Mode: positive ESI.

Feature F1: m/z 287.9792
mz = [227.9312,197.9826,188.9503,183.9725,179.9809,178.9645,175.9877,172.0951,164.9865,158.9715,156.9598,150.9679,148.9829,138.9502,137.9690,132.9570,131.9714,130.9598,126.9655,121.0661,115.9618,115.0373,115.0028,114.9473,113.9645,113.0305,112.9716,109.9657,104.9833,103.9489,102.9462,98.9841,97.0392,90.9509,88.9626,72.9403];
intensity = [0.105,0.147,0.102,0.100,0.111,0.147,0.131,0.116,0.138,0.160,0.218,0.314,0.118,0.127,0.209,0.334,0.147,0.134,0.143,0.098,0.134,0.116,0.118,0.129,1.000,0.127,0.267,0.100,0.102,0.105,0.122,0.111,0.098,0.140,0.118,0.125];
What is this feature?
By mass alone: 115.0028 C4H3O4+. tR 0.4 min.

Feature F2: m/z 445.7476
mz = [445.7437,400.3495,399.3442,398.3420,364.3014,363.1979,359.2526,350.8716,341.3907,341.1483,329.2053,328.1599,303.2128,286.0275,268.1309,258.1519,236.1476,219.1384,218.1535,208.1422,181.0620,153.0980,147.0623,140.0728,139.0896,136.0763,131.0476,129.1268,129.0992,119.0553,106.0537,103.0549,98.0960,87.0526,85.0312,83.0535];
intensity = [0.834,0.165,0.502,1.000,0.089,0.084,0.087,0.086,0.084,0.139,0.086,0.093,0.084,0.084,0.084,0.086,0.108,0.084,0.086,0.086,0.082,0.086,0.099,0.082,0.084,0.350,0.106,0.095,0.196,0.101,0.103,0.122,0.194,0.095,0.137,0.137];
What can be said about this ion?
By mass alone: 136.0763 C8H10NO+, 103.0549 C8H7+, 98.0960 C6H12N+. Commonly read as 136.0763 (tyrosine immonium), though other structures fit. tR 5.8 min.

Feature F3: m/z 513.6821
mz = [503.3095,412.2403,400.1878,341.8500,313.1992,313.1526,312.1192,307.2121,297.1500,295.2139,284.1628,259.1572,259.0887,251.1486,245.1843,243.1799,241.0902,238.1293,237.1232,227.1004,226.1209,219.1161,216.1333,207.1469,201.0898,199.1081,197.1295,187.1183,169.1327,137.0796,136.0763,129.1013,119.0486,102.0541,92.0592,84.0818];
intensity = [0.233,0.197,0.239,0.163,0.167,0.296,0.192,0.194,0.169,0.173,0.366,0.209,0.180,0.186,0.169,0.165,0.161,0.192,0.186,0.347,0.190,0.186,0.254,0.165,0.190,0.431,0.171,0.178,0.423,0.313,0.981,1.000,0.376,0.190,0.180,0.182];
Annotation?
By mass alone: 136.0763 C8H10NO+, 102.0541 C4H8NO2+, 84.0818 C5H10N+. Commonly read as 136.0763 (tyrosine immonium), 84.0818 (lysine or pipecolate immonium), though other structures fit. tR 5.9 min.

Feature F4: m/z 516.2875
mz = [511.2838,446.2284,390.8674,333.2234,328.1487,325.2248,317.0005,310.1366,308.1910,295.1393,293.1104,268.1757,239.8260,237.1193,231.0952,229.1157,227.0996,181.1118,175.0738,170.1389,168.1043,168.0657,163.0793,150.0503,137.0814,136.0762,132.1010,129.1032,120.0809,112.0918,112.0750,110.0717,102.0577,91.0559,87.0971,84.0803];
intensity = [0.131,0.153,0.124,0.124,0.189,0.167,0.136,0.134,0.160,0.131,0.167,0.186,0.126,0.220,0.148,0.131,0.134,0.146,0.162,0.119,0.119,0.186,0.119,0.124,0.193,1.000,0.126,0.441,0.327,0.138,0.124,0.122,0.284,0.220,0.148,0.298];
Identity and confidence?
By mass alone: 136.0762 C8H10NO+, 129.1032 C6H13N2O+, 120.0809 C8H10N+, 84.0803 C5H10N+. Commonly read as 136.0762 (tyrosine immonium), 120.0809 (phenylalanine immonium), 84.0803 (lysine or pipecolate immonium), though other structures fit. tR 6.1 min.

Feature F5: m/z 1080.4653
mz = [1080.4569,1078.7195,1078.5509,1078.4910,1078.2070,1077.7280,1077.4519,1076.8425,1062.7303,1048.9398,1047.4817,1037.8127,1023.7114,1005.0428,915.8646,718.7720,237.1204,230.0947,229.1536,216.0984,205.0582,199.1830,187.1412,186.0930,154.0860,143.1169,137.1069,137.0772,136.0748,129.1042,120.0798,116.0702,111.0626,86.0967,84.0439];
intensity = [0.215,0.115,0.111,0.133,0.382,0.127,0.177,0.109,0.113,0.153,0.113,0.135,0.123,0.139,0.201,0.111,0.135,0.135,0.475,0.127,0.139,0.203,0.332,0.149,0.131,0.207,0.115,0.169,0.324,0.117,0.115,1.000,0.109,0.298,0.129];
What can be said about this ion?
By mass alone: 137.1069 C8H13N2+, 116.0702 C5H10NO2+, 86.0967 C5H12N+, 84.0439 C4H6NO+. Commonly read as 86.0967 (leucine or isoleucine immonium), though other structures fit. tR 6.7 min.

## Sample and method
Instrument: maXis Impact
Run type: blank
Method: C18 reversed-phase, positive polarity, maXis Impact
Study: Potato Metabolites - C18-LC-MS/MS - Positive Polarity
Keywords: Potato metabolites
